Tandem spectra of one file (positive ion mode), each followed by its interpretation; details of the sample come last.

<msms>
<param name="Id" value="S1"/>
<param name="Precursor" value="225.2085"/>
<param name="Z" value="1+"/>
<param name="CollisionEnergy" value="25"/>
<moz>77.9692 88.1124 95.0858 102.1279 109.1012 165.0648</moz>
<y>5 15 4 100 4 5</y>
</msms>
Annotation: Fragments with one fitting formula: 102.1279 C6H16N+, 88.1124 C5H14N+. Eluted at 0.8 min.

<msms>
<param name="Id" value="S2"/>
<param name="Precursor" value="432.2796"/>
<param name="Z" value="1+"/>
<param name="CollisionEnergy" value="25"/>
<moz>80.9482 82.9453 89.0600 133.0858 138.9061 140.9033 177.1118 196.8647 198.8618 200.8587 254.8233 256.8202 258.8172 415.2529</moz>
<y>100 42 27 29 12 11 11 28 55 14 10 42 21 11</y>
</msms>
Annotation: The ion is C18H42NO10+. Much of the strong signal is not assigned to this ion. The spectrum may be mixed. Eluted at 0.8 min.

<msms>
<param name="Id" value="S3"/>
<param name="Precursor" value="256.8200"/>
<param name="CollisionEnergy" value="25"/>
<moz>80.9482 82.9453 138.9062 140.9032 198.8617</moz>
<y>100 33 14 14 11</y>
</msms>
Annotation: Reads as inorganic or metal-containing ion. Eluted at 0.8 min.

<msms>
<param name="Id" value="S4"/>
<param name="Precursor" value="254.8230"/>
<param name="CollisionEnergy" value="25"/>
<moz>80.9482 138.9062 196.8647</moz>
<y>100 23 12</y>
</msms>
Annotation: Reads as salt cluster ion (Cl4Na5+). Eluted at 0.8 min.

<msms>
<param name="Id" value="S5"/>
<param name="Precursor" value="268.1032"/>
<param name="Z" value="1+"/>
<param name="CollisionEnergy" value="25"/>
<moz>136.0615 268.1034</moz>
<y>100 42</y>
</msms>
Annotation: Tentatively Adenosine, Nc1ncnc2c1ncn2C1OC(CO)C(O)C1O or a related isomer (C10H13N5O4, [M+H]+). Eluted at 0.8 min.
Fragment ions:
  m/z 136.0615 C5H6N5+
  m/z 268.1034 C10H14N5O4+ precursor
Possible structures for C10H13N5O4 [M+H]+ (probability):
  Adenosine, Nc1ncnc2c1ncn2C1OC(CO)C(O)C1O, p=0.27
  2-(hydroxymethyl)-5-(2-imino-1H-purin-9-yl)oxolane-3,4-diol, N=c1nc2c(c[nH]1)ncn2C1OC(CO)C(O)C1O, p=0.05
  2-(6-aminopurin-9-yl)-5-methoxyoxolane-3,4-diol, COC1OC(n2cnc3c(N)ncnc32)C(O)C1O, p=0.05
  other, p=0.63

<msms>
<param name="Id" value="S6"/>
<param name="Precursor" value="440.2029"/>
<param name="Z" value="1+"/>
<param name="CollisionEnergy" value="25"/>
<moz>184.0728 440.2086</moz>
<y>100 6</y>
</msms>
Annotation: No annotation. Eluted at 0.8 min.

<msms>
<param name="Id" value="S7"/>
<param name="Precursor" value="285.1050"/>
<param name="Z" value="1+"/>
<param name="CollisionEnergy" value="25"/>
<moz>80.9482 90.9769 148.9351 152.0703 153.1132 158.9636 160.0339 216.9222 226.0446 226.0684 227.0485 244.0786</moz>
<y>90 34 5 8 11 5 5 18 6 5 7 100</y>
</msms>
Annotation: The ion is C10H18N2NaO6+. This ion alone may not settle the call. The spectrum may be mixed. Eluted at 0.8 min.

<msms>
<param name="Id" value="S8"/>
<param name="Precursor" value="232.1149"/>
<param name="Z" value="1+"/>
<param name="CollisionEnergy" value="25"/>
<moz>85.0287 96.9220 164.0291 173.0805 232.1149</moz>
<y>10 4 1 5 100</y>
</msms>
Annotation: [M+Na]+ of C8H19NO5, probably bis-tris, OCCN(CCO)C(CO)(CO)CO. Likely class: Organonitrogen compounds. This ion alone may not settle the call. Eluted at 0.8 min.
Fragment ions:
  m/z 85.0287 C4H5O2+
  m/z 173.0805 C8H13O4+ (H6NNaO lost)
  m/z 232.1149 C8H19NNaO5+ precursor

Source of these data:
Sample origin: Homo sapiens
MS platform: ABI Sciex 6600 TripleTOF
Strain: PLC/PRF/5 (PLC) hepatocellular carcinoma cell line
Genotype: circLARP2 knockout
Material: Cultured cells
Sample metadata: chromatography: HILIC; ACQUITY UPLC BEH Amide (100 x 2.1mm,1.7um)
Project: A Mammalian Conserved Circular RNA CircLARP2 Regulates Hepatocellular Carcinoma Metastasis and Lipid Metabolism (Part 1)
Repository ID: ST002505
